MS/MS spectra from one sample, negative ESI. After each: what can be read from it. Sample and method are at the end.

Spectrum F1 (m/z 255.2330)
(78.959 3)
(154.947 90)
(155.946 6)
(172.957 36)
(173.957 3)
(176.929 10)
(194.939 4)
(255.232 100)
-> Composition C16H31O2-; not identified further. Elutes at 8.0 min. Collision energy 35.

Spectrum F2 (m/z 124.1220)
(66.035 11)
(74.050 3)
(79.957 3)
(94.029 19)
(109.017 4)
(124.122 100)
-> Formula: undetermined. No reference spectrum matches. Elutes at 8.0 min. Collision energy 35.

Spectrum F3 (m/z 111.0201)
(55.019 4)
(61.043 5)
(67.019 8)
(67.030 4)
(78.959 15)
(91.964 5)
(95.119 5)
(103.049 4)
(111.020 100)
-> Composition C4H3N2O2-; not identified further. Elutes at 8.0 min. Collision energy 35.

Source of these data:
Organism or sample type: Homo sapiens
MS platform: Thermo Orbitrap Fusion Lumos Tribrid
Preparation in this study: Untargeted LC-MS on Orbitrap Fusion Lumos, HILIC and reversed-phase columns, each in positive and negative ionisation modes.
Clinical group: leukemia
Material: pre-infusion CD19 CAR-T cells
Method: HILIC negative mode
This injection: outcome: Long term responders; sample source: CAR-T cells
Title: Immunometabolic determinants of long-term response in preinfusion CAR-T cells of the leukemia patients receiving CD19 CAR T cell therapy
